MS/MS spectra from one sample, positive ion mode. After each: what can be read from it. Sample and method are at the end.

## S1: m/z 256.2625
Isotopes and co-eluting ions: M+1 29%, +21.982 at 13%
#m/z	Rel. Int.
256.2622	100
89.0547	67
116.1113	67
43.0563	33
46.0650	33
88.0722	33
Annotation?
The ion is C16H34NO+. Much of the strong signal is not assigned to this ion. tR 9.8 min.

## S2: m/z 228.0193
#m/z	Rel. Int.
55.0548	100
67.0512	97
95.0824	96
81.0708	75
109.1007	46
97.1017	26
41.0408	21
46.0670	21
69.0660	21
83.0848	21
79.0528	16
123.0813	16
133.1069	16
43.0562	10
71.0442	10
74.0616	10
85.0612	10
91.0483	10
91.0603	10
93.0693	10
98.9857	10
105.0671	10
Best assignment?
No formula scored well. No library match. The spectrum may be mixed. tR 10.2 min.

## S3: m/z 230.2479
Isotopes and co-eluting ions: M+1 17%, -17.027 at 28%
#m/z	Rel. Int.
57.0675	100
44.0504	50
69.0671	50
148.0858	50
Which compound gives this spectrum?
Tentative composition C14H32NO+. tR 9.8 min.

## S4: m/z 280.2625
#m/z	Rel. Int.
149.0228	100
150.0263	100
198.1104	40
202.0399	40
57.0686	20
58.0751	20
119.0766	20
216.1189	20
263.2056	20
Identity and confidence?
Tentative composition C18H34NO+. This spectrum alone may not be enough to confirm it. Much of the strong signal is not assigned to this ion. The spectrum may be mixed. tR 9.7 min.

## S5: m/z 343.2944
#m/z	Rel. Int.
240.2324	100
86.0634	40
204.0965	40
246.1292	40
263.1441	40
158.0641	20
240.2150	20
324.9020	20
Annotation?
Tentative composition C19H39N2O3+. Much of the strong signal is not assigned to this ion. The spectrum may be mixed. tR 9.7 min.

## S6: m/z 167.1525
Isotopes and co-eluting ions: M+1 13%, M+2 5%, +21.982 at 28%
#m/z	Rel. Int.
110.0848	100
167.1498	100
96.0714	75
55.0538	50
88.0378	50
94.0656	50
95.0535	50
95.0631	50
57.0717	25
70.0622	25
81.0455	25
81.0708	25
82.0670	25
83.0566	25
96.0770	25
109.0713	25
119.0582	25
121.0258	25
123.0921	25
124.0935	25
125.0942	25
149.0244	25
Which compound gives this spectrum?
By mass alone: 55.0538 C4H7+. No formula scored well. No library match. tR 9.8 min.

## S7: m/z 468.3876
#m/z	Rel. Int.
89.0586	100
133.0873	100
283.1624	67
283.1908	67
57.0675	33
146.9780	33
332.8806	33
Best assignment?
The ion is C24H54NO7+. This scan alone may not settle the call. tR 9.7 min.

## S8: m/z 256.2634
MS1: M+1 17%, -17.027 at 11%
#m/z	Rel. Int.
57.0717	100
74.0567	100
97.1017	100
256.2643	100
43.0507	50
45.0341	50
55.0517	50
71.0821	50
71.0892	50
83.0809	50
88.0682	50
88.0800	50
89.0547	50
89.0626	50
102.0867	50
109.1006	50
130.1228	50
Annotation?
The ion is C16H34NO+. Much of the strong signal is not assigned to this ion. tR 9.8 min.

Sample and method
Species: Homo sapiens
MS platform: ABI Sciex 6600 TripleTOF
Material: Cultured cells
Strain: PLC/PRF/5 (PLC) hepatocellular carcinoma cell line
Genotype: circLARP2 knockout
Sample: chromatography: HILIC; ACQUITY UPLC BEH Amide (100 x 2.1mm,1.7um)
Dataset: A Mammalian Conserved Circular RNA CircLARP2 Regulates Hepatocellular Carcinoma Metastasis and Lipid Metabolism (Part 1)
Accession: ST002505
